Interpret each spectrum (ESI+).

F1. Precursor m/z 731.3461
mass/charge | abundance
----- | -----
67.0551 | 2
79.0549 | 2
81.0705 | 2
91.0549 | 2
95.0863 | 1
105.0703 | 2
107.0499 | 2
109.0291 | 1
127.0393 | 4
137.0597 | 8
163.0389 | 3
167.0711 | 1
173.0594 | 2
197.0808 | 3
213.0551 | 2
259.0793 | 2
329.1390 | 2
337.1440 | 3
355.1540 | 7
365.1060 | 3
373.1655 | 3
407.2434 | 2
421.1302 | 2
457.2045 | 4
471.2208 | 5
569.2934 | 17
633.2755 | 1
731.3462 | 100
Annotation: Precursor loses C6H10O5 to 569.2934. Fragments with one fitting formula: 167.0711 C9H11O3+, 127.0393 C6H7O3+, 109.0291 C6H5O2+, 105.0703 C8H9+, 91.0549 C7H7+. Collision energy 27.5.

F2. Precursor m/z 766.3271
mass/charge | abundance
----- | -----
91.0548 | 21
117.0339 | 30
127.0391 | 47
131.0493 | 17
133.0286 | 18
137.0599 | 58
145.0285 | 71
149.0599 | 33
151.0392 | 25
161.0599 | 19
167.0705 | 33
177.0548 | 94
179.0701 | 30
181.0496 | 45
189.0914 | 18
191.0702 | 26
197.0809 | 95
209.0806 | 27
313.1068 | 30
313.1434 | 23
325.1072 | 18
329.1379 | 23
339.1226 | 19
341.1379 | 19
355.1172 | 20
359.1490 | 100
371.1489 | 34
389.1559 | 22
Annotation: Fragments with one fitting formula: 127.0391 C6H7O3+, 91.0548 C7H7+. Often a marker: 91.0548 (benzyl or tropylium); isomers are possible. Collision energy 27.5.

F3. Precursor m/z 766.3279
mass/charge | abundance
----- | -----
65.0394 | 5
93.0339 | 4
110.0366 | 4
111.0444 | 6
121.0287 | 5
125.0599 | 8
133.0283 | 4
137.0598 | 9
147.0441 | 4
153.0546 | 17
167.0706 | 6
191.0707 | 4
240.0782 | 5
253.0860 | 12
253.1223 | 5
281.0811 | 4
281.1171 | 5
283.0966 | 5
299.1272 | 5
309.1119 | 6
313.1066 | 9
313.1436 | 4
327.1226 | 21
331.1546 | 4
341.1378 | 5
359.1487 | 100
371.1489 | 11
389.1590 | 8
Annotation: Ion C37H52NO16+, likely [M+NH4]+ of C37H48O16; structure open. Estimated probability 0.88. Collision energy 27.5.
Peak assignments: 371.1489 C21H23O6+; 359.1487 C20H23O6+; 327.1226 C19H19O5+; 313.1436 C19H21O4+; 309.1119 C19H17O4+; 283.0966 C17H15O4+; 281.1171 C18H17O3+; 253.1223 C17H17O2+; 253.0860 C16H13O3+; 191.0707 C11H11O3+; 167.0706 C9H11O3+; 153.0546 C8H9O3+; 137.0598 C8H9O2+; 125.0599 C7H9O2+; 121.0287 C7H5O2+; 111.0444 C6H7O2+; 65.0394 C5H5+

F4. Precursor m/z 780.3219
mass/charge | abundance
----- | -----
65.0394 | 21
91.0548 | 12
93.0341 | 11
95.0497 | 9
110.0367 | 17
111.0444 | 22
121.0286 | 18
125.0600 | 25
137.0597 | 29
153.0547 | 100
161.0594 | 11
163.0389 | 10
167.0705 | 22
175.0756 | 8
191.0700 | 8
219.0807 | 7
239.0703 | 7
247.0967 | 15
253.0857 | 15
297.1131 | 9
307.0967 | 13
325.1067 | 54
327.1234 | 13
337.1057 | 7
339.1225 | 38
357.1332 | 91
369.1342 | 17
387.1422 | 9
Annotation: Fragments with one fitting formula: 153.0547 C8H9O3+, 125.0600 C7H9O2+, 111.0444 C6H7O2+, 95.0497 C6H7O+, 93.0341 C6H5O+, 91.0548 C7H7+. Collision energy 27.5.

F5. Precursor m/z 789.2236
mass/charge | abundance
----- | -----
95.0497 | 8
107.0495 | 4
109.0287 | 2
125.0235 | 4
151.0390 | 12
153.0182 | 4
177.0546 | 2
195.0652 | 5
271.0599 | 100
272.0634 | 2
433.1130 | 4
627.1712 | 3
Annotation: Ion C37H41O19+, likely [M+H]+ of C37H40O19; structure open. Estimated probability 0.75. Collision energy 27.5.
Peak assignments: 433.1130 C21H21O10+; 271.0599 C15H11O5+; 195.0652 C10H11O4+; 153.0182 C7H5O4+; 151.0390 C8H7O3+; 95.0497 C6H7O+

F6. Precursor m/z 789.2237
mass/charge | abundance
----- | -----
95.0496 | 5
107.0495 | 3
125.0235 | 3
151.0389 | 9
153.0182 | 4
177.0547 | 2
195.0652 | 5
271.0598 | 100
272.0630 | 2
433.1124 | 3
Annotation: Ion C37H41O19+, likely [M+H]+ of C37H40O19; structure open. Estimated probability 0.75. Collision energy 27.5.
Peak assignments: 271.0598 C15H11O5+; 195.0652 C10H11O4+; 153.0182 C7H5O4+; 151.0389 C8H7O3+; 95.0496 C6H7O+

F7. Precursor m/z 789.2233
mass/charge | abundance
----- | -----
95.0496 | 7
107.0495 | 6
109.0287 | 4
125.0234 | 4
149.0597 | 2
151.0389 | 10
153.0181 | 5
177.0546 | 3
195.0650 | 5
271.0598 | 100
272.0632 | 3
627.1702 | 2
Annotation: Ion formula probably C37H41O19+. Estimated probability 0.81. Collision energy 27.5.
Peak assignments: 271.0598 C15H11O5+; 195.0650 C10H11O4+; 153.0181 C7H5O4+; 151.0389 C8H7O3+; 125.0234 C6H5O3+; 107.0495 C7H7O+; 95.0496 C6H7O+

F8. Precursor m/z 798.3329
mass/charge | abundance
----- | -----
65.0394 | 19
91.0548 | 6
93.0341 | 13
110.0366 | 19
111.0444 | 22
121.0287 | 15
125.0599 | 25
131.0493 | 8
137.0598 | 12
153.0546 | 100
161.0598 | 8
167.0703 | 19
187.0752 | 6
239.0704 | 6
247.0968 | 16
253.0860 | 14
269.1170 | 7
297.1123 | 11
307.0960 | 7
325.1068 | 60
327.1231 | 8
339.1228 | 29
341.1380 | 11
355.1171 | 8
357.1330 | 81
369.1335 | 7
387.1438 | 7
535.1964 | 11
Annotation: Fragments with one fitting formula: 153.0546 C8H9O3+, 125.0599 C7H9O2+, 111.0444 C6H7O2+, 93.0341 C6H5O+, 91.0548 C7H7+. Collision energy 27.5.

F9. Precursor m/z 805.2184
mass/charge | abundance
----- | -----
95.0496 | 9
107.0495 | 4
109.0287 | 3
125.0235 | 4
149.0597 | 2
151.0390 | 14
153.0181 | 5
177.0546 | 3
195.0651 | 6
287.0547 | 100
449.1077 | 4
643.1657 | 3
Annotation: Ion formula probably C37H41O20+. Estimated probability 0.81. Collision energy 27.5.
Peak assignments: 449.1077 C21H21O11+; 287.0547 C15H11O6+; 195.0651 C10H11O4+; 153.0181 C7H5O4+; 151.0390 C8H7O3+; 107.0495 C7H7O+; 95.0496 C6H7O+

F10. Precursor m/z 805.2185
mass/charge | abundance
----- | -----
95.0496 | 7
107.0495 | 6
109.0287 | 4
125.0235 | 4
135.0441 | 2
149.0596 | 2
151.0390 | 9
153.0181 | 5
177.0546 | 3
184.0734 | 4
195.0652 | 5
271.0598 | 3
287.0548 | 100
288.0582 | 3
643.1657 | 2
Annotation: Ion formula probably C37H41O20+. Estimated probability 0.81. Collision energy 27.5.
Peak assignments: 287.0548 C15H11O6+; 195.0652 C10H11O4+; 153.0181 C7H5O4+; 151.0390 C8H7O3+; 125.0235 C6H5O3+; 107.0495 C7H7O+; 95.0496 C6H7O+

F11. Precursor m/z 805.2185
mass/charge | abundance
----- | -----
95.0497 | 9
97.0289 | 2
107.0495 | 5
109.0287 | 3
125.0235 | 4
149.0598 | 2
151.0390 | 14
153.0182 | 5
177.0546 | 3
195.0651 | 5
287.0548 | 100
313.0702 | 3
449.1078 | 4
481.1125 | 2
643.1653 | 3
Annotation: Ion formula probably C37H41O20+. Estimated probability 0.81. Collision energy 27.5.
Peak assignments: 287.0548 C15H11O6+; 195.0651 C10H11O4+; 153.0182 C7H5O4+; 151.0390 C8H7O3+; 125.0235 C6H5O3+; 107.0495 C7H7O+; 95.0497 C6H7O+

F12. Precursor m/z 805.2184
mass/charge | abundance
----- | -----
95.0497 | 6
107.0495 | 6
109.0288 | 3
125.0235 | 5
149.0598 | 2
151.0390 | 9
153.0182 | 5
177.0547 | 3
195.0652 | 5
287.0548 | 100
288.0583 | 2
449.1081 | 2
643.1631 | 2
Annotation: Ion formula probably C37H41O20+. Estimated probability 0.81. Collision energy 27.5.
Peak assignments: 287.0548 C15H11O6+; 195.0652 C10H11O4+; 153.0182 C7H5O4+; 151.0390 C8H7O3+; 125.0235 C6H5O3+; 107.0495 C7H7O+; 95.0497 C6H7O+

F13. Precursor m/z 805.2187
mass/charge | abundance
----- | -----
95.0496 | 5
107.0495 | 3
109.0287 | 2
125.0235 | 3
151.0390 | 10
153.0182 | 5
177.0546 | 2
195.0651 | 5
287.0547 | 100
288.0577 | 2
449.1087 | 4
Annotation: Ion formula probably C37H41O20+. Estimated probability 0.81. Collision energy 27.5.
Peak assignments: 287.0547 C15H11O6+; 195.0651 C10H11O4+; 153.0182 C7H5O4+; 151.0390 C8H7O3+; 95.0496 C6H7O+

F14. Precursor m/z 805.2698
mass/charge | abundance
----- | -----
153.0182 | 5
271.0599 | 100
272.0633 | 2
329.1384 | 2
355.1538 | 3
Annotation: Ion formula probably C42H45O16+. Estimated probability 0.51. Collision energy 27.5.
Peak assignments: 271.0599 C15H11O5+; 153.0182 C7H5O4+

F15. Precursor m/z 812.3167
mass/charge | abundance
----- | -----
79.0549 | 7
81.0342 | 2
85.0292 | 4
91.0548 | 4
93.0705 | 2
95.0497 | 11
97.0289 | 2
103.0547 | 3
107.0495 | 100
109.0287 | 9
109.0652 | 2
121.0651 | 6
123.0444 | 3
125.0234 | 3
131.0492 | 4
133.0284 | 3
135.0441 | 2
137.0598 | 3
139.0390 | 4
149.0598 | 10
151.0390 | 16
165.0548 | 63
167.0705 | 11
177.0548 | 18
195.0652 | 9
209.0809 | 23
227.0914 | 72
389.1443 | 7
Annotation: Fragments with one fitting formula: 121.0651 C8H9O+, 109.0287 C6H5O2+, 107.0495 C7H7O+, 95.0497 C6H7O+, 79.0549 C6H7+. Collision energy 27.5.

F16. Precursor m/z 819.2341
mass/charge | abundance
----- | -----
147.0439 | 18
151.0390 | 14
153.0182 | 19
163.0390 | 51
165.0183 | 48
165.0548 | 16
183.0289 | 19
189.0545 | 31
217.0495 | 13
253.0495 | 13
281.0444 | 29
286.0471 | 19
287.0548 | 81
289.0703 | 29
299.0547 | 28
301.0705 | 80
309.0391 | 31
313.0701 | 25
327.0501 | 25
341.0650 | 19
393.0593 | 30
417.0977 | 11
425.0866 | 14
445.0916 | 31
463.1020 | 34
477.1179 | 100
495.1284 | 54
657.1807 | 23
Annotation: Precursor loses C6H10O5 to 657.1807, C12H20O10 to 495.1284. Fragments with one fitting formula: 151.0390 C8H7O3+. Collision energy 27.5.

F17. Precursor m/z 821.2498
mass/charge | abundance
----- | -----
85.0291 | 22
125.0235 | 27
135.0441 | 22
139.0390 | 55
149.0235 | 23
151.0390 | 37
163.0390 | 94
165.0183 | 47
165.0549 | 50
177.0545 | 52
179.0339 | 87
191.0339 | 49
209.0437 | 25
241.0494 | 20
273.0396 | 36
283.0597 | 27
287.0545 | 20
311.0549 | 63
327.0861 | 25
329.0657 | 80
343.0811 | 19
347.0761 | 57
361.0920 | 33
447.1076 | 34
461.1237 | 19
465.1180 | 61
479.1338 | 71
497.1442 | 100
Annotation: Ion C38H45O20+, likely [M+H]+ of C38H44O20; structure open. Estimated probability 0.85. Collision energy 27.5.
Peak assignments: 497.1442 C26H25O10+; 479.1338 C26H23O9+; 465.1180 C25H21O9+; 461.1237 C26H21O8+; 447.1076 C25H19O8+; 361.0920 C18H17O8+; 347.0761 C17H15O8+; 343.0811 C18H15O7+; 329.0657 C17H13O7+; 327.0861 C18H15O6+; 311.0549 C17H11O6+; 283.0597 C16H11O5+; 273.0396 C14H9O6+; 241.0494 C14H9O4+; 191.0339 C10H7O4+; 179.0339 C9H7O4+; 177.0545 C10H9O3+; 165.0549 C9H9O3+; 165.0183 C8H5O4+; 163.0390 C9H7O3+; 151.0390 C8H7O3+; 149.0235 C8H5O3+; 139.0390 C7H7O3+; 135.0441 C8H7O2+; 125.0235 C6H5O3+; 85.0291 C4H5O2+

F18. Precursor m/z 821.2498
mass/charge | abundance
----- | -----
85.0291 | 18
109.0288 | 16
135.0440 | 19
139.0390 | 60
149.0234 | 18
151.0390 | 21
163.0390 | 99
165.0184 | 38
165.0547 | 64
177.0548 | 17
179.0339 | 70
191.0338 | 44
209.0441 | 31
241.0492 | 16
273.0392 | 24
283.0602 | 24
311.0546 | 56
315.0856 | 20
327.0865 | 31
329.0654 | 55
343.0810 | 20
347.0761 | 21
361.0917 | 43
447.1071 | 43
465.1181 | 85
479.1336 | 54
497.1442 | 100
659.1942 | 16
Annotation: Ion C38H45O20+, likely [M+H]+ of C38H44O20; structure open. Estimated probability 0.85. Collision energy 27.5.
Peak assignments: 497.1442 C26H25O10+; 479.1336 C26H23O9+; 465.1181 C25H21O9+; 447.1071 C25H19O8+; 361.0917 C18H17O8+; 347.0761 C17H15O8+; 343.0810 C18H15O7+; 329.0654 C17H13O7+; 327.0865 C18H15O6+; 283.0602 C16H11O5+; 273.0392 C14H9O6+; 241.0492 C14H9O4+; 209.0441 C10H9O5+; 191.0338 C10H7O4+; 179.0339 C9H7O4+; 177.0548 C10H9O3+; 165.0547 C9H9O3+; 165.0184 C8H5O4+; 163.0390 C9H7O3+; 151.0390 C8H7O3+; 149.0234 C8H5O3+; 139.0390 C7H7O3+; 135.0440 C8H7O2+; 109.0288 C6H5O2+; 85.0291 C4H5O2+

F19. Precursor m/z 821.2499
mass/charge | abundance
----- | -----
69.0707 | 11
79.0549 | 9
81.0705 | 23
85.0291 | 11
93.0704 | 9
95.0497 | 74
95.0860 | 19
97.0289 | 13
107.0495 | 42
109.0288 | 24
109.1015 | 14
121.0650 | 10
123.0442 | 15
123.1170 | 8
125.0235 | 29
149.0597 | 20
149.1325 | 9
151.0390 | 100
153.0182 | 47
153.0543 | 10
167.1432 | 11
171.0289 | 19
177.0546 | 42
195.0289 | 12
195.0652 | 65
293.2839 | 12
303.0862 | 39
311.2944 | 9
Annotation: Ion formula probably C38H45O20+. Estimated probability 0.60. Collision energy 27.5.
Peak assignments: 303.0862 C16H15O6+; 195.0652 C10H11O4+; 195.0289 C9H7O5+; 177.0546 C10H9O3+; 171.0289 C7H7O5+; 167.1432 C11H19O+; 153.0543 C8H9O3+; 153.0182 C7H5O4+; 151.0390 C8H7O3+; 149.1325 C11H17+; 149.0597 C9H9O2+; 125.0235 C6H5O3+; 123.1170 C9H15+; 123.0442 C7H7O2+; 121.0650 C8H9O+; 109.1015 C8H13+; 109.0288 C6H5O2+; 107.0495 C7H7O+; 97.0289 C5H5O2+; 95.0860 C7H11+; 95.0497 C6H7O+; 93.0704 C7H9+; 85.0291 C4H5O2+; 81.0705 C6H9+; 79.0549 C6H7+; 69.0707 C5H9+
